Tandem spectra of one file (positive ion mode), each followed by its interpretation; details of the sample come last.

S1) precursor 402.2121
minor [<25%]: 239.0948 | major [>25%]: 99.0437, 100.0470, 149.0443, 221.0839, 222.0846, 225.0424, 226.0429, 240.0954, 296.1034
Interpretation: Reads as siloxane background ion. This scan alone may not settle the call. (p = 0.93). Observed at 39.8 min.

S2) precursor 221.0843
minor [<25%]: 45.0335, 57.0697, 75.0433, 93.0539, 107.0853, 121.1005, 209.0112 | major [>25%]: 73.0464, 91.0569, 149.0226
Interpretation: Small ions: 107.0853 C8H11+, 93.0539 C3H9O3+, 75.0433 C3H7O2+, 57.0697 C4H9+, 45.0335 C2H5O+. Observed at 39.3 min.

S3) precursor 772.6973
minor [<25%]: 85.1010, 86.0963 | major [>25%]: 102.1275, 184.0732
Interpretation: Small ions: 102.1275 C6H16N+, 85.1010 C6H13+. Observed at 39.9 min.

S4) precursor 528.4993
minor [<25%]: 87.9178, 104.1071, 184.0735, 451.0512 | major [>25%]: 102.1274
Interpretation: Ranked ion formulas (unconfirmed): C32H66NO4+ (61% of fragment height). Small ions: 104.1071 C5H14NO+, 102.1274 C6H16N+. Observed at 39.6 min.

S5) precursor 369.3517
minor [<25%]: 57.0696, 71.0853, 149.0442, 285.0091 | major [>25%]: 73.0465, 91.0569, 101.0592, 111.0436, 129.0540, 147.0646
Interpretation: Small ions: 149.0442 C5H9O5+, 129.0540 C6H9O3+, 111.0436 C6H7O2+, 101.0592 C5H9O2+, 71.0853 C5H11+, 57.0696 C4H9+. Observed at 39.9 min.

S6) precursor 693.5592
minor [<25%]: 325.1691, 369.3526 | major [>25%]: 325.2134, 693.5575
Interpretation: A weak lead: CE 20:5, C47H74O2, [M+Na]+. This scan alone may not settle the call. (p = 0.65). Observed at 39.9 min.
Peaks:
  325.2134 C20H30NaO2+
  693.5575 C47H74NaO2+ (precursor)

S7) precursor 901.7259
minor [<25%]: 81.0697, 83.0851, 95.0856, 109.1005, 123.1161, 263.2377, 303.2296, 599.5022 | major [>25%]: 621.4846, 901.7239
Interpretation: Best ion formula, uncertain: C57H98NaO6+. Observed at 39.4 min.
Peaks:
  81.0697 C6H9+
  83.0851 C6H11+
  95.0856 C7H11+
  109.1005 C8H13+
  123.1161 C9H15+
  303.2296 C18H32NaO2+
  599.5022 C39H67O4+
  901.7239 C57H98NaO6+ (precursor)

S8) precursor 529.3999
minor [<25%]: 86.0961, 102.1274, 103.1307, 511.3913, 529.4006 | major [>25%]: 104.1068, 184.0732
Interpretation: Small ions: 104.1068 C5H14NO+, 102.1274 C6H16N+, 86.0961 C5H12N+. Commonly read as 104.1068 (choline), though other structures fit. Observed at 39.3 min.

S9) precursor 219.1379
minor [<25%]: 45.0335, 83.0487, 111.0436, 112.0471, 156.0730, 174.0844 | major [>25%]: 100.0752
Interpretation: Small ions: 111.0436 C6H7O2+, 83.0487 C5H7O+, 45.0335 C2H5O+. Observed at 39.8 min.

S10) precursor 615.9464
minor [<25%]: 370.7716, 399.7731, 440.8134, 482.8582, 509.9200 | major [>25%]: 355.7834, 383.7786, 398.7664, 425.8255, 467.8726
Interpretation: Reads as inorganic or metal-containing ion. (p = 0.80). Observed at 39.6 min.

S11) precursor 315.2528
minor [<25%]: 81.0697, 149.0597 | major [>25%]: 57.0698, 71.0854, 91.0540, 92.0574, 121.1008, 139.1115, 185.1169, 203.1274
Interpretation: [M+H]+ of C18H34O4; a weak lead is Dibutyl sebacate, CCCCOC(=O)CCCCCCCCC(=O)OCCCC or something close to it. (p = 0.60). Observed at 39.5 min.
Peaks:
  57.0698 C4H9+
  71.0854 C5H11+
  81.0697 C6H9+
  91.0540 C7H7+
  121.1008 C9H13+ (C9H22O4 lost)
  139.1115 C9H15O+ (C9H20O3 lost)
  185.1169 C10H17O3+ (C8H18O lost)
  203.1274 C10H19O4+ (C8H16 lost)
Ranked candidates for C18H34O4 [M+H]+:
  Dibutyl sebacate, CCCCOC(=O)CCCCCCCCC(=O)OCCCC, p=9%
  10-octoxy-10-oxodecanoic acid, CCCCCCCCOC(=O)CCCCCCCCC(=O)O, p=5%
  10-(2-ethylhexoxy)-10-oxodecanoic acid, CCCCC(CC)COC(=O)CCCCCCCCC(=O)O, p=4%
  none of these, p=82%

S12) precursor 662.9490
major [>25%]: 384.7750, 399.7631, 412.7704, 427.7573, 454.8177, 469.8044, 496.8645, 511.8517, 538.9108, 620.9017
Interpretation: Reads as inorganic or metal-containing ion. (p = 0.80). Observed at 39.3 min.

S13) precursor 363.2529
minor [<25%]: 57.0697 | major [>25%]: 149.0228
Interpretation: Likely formula C22H34O4 ([M+H]+, ion C22H35O4+). Class: Benzene and substituted derivatives. (p = 0.77). Observed at 39.3 min.
Peaks:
  57.0697 C4H9+
  149.0228 C8H5O3+
Ranked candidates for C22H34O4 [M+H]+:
  Diheptyl phthalate, CCCCCCCOC(=O)c1ccccc1C(=O)OCCCCCCC, p=30%
  Diisoheptyl phthalate, CC(C)CCCCOC(=O)c1ccccc1C(=O)OCCCCC(C)C, p=14%
  2-tetradecoxycarbonylbenzoic acid, CCCCCCCCCCCCCCOC(=O)c1ccccc1C(=O)O, p=5%
  2-(12-methyltridecoxycarbonyl)benzoic acid, CC(C)CCCCCCCCCCCOC(=O)c1ccccc1C(=O)O, p=4%
  Hexyl octyl phthalate, CCCCCCCCOC(=O)c1ccccc1C(=O)OCCCCCC, p=4%
  none of these, p=43%

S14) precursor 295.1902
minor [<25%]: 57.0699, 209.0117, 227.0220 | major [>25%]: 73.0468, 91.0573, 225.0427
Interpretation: Reads as siloxane background ion. (p = 0.95). Observed at 39.5 min.

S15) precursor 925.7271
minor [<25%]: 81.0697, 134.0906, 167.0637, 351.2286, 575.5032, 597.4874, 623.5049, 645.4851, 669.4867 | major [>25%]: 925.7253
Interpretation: Ion formula C59H98NaO6+; adduct and structure open. Class: Glycerolipids. (p = 0.95). Observed at 39.7 min.
Peaks:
  81.0697 C6H9+
  351.2286 C22H32NaO2+
  575.5032 C37H67O4+
  597.4874 C39H65O4+
  925.7253 C59H98NaO6+ (precursor)

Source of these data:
Organism: Homo sapiens
Acquired on: Orbitrap Eclipse
Study design: Lipidomics of NIST SRM 1950 reference plasma was used to test a capillary LC/nanoelectrospray method on an Orbitrap Tribrid instrument. MS/MS acquisition in the Orbitrap analyzer was compared with acquisition in the quadrupole linear ion trap (QLT), each in triplicate.
Sample: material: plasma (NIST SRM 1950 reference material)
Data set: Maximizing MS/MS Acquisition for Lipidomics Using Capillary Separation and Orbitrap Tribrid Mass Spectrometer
